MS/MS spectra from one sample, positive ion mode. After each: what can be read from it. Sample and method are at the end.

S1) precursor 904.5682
(904.569, 999) <precursor>|(427.355, 272) <C29H47O2+>|(365.135, 164) <C15H26O8P+>|(184.071, 78)|(133.081, 76)|(163.076, 72)|(567.313, 72)|(131.091, 54)|(264.158, 54) <C15H22NO3+>|(902.868, 54)|(179.188, 53)|(899.615, 53)|(562.341, 53) <C32H51O6P+•>|(339.116, 52) <C27H15+>|(801.371, 52)|(819.366, 52)|(409.257, 50) <C23H37O6+>|(616.361, 50) <C31H55NO9P+>|(265.071, 47) <C13H13O6+>|(565.328, 47) <C31H50O7P+>|(465.200, 46) <C24H34O7P+>|(566.374, 45) <C35H53NO3P+>
Call: Tentative composition C50H83NO11P+. RT = 7.1 min.
Chance of each structure for C50H82NO11P [M+H]+: CCC=CCC(O)C=CC=CCC=CC=CC(O)C=CCCCC(=O)OCC(COP(=O)([O-])OCC[N+](C)(C)C)OC(=O)CCCCCCCCc1oc(CCCCC)c(C)c1C 0.05; CCC=CCC(O)C=CC=CCC=CC=CC(O)C=CCCCC(=O)OCC(COP(=O)([O-])OCC[N+](C)(C)C)OC(=O)CCCCCCCCCCc1oc(CCC)c(C)c1C 0.04; CCC=CCC(O)C=CC=CC=CC(O)CC=CCC=CCCC(=O)OCC(COP(=O)([O-])OCC[N+](C)(C)C)OC(=O)CCCCCCCCCCc1oc(CCC)c(C)c1C 0.03; something else 0.88

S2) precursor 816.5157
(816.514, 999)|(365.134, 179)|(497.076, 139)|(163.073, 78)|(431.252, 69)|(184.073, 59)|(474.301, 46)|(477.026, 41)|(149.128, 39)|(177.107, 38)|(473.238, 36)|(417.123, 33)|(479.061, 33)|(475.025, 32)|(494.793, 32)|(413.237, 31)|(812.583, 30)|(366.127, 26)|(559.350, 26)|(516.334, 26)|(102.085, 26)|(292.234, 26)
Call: Tentative composition C46H75NO9P+. This scan alone may not settle the call. RT = 7.2 min

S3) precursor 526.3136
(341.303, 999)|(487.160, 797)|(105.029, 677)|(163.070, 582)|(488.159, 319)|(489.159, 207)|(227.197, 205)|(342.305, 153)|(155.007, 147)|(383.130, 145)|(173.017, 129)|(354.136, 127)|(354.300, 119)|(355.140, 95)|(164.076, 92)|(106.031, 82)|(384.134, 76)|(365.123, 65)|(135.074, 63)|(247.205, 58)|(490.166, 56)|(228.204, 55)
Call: Probably LPS 18:0, C24H48NO9P, as [M+H]+. Much of the strong signal is not assigned to this ion. RT = 7.2 min

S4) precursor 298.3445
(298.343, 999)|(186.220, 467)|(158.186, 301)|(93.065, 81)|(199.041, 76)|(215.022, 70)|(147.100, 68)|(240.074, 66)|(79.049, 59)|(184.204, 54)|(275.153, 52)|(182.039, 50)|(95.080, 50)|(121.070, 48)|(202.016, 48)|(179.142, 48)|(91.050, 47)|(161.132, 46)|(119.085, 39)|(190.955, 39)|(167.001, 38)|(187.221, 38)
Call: No formula scored well. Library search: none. RT = 7.2 min

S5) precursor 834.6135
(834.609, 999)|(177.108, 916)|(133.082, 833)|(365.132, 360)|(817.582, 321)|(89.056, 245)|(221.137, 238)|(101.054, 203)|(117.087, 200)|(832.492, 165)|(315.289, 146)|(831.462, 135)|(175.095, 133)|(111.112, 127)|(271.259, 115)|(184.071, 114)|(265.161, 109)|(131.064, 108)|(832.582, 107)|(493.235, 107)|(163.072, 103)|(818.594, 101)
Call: Tentative composition C41H88NO15+. Much of the strong signal is not assigned to this ion. RT = 7.2 min

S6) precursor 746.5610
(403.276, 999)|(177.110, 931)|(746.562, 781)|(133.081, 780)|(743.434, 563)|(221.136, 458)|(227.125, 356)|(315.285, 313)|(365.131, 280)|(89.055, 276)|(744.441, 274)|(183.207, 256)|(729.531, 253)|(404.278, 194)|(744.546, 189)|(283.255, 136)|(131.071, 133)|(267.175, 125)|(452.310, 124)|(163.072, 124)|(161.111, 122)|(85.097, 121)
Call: Tentative composition C37H80NO13+. This scan alone may not settle the call. Much of the strong signal is not assigned to this ion. RT = 7.2 min

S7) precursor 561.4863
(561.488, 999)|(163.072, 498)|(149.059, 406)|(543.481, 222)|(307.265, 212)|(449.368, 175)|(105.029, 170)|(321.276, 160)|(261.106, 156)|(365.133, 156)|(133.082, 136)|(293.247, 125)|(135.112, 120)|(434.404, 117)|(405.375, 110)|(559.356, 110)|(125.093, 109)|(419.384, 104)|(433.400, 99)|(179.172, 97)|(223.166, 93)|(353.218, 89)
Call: Tentative composition C36H65O4+. This scan alone may not settle the call. RT = 7.2 min

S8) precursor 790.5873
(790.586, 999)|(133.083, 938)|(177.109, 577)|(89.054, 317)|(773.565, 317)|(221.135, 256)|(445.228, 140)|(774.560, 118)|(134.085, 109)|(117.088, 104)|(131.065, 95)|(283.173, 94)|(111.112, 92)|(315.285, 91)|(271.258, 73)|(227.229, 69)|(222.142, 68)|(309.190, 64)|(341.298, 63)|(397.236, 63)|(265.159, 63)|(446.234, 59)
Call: Tentative composition C39H84NO14+. This scan alone may not settle the call. Much of the strong signal is not assigned to this ion. RT = 7.3 min

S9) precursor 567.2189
(567.218, 999) <precursor>|(347.108, 285) <C16H20NaO7+>|(445.183, 54)|(348.111, 51)|(233.076, 43)|(446.183, 25)|(163.074, 14)|(565.347, 11)|(133.082, 11)|(149.056, 10)|(365.133, 9)|(151.060, 9)|(366.137, 9)|(241.215, 8)|(118.088, 8)|(177.109, 7)|(105.028, 7)|(225.068, 6)|(133.063, 6)|(97.097, 6)|(234.077, 6)|(279.180, 6)
Call: Ion C29H36NaO10+, likely [M+Na]+ of C29H36O10; structure open. RT = 7.3 min

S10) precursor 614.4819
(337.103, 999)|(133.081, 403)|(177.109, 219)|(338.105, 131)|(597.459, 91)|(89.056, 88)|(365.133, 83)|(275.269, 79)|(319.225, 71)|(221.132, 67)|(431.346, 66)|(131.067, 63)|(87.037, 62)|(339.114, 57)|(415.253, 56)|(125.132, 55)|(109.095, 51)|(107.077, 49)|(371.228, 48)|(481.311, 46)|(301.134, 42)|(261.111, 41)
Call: Tentative composition C31H68NO10+. RT = 7.3 min

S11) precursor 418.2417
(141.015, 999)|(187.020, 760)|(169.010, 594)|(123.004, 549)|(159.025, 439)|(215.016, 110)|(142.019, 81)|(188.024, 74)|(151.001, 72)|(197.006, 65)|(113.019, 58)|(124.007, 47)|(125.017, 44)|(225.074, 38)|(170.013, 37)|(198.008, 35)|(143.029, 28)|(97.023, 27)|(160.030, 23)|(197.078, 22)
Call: The ion is C20H36NO8+. This scan alone may not settle the call. Much of the strong signal is not assigned to this ion. RT = 7.3 min

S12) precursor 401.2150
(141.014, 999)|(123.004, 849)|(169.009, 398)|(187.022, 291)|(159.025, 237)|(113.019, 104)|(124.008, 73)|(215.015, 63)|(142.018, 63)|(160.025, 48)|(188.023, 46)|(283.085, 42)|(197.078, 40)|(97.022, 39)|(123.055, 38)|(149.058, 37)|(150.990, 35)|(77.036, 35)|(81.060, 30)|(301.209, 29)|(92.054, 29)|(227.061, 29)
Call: Ion C20H33O8+, likely [M+H]+ of C20H32O8; structure open. Much of the strong signal is not assigned to this ion. RT = 7.3 min

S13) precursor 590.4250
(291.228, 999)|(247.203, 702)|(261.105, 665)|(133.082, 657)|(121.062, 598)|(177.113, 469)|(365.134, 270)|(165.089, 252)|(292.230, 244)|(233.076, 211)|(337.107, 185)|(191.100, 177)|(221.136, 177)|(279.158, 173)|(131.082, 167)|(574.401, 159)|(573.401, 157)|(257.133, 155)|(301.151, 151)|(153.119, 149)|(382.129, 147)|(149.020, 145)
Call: The ion is C31H60NO9+. This scan alone may not settle the call. Much of the strong signal is not assigned to this ion. RT = 7.3 min

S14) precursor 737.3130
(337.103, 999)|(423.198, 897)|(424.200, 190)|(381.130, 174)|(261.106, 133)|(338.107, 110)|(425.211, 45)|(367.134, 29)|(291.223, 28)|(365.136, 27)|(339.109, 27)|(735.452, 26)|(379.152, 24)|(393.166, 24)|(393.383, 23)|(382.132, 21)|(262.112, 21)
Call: No formula scored well. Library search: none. RT = 7.3 min

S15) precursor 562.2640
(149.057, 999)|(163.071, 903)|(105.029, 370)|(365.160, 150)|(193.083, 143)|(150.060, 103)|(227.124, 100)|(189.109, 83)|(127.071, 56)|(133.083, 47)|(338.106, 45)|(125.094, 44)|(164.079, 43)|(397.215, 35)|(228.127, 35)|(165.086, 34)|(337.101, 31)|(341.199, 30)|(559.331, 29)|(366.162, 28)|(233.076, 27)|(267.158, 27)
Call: Tentative composition C29H40NO10+. This ion alone may not settle the call. Much of the strong signal is not assigned to this ion. RT = 7.3 min

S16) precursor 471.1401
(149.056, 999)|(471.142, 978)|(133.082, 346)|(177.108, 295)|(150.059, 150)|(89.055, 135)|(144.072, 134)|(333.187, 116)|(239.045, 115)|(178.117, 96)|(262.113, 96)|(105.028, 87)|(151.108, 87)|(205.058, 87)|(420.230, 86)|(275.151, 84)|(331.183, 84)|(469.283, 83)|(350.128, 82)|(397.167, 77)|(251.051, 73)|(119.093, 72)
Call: Tentative composition C23H28KO8+. This scan alone may not settle the call. Much of the strong signal is not assigned to this ion. RT = 7.3 min

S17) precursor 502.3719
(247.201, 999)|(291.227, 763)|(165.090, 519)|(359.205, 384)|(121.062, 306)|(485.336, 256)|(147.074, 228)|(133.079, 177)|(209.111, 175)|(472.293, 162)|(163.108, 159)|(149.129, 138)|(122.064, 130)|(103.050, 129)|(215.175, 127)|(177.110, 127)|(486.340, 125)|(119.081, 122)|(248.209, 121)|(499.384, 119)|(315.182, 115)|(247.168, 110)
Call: The ion is C27H52NO7+. This scan alone may not settle the call. RT = 7.4 min

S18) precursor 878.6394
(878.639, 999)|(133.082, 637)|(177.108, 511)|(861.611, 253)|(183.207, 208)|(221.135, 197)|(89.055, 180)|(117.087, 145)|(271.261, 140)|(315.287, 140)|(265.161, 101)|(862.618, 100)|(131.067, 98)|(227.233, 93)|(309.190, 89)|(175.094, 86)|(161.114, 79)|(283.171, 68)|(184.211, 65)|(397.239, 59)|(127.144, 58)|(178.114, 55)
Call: Tentative composition C43H92NO16+. This scan alone may not settle the call. Much of the strong signal is not assigned to this ion. RT = 7.4 min

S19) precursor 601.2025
(601.202, 999) <precursor>|(365.133, 114)|(381.093, 89) <C19H18NaO7+>|(233.077, 86) <C11H14NaO4+>|(479.164, 36) <C25H28NaO8+>|(133.079, 33)|(319.222, 27)|(261.107, 26)|(234.077, 25)|(163.075, 21) <C10H11O2+>|(285.240, 21)|(365.260, 21)|(307.220, 18)|(599.394, 16)|(247.240, 15)|(382.092, 15)|(366.132, 14) <C18H22O8+•>|(337.100, 14)|(109.098, 14)|(149.055, 14)|(355.224, 14)|(161.088, 13)
Call: Tentative composition C32H34NaO10+. This scan alone may not settle the call. RT = 7.4 min

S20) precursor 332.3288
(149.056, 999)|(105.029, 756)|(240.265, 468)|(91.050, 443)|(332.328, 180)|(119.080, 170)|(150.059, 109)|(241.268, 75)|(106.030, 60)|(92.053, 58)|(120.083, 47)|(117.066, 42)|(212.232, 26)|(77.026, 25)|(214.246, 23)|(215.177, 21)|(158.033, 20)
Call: Tentative composition C23H42N+. This scan alone may not settle the call. Much of the strong signal is not assigned to this ion. RT = 7.4 min

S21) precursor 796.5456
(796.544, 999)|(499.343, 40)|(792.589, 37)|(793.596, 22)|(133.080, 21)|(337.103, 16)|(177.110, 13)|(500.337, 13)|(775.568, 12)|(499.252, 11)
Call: Tentative composition C44H79NO9P+. This scan alone may not settle the call. RT = 7.4 min

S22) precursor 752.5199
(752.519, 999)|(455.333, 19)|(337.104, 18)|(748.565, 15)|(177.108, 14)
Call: Tentative composition C42H75NO8P+. This scan alone may not settle the call. RT = 7.5 min

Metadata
Sample origin: Homo sapiens
Acquired on: maXis
Study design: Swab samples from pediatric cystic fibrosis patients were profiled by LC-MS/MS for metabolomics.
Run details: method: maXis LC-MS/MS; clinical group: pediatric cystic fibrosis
Data set: Pediatric CF samples
Keywords: Cystic fibrosis, pediatric
Repository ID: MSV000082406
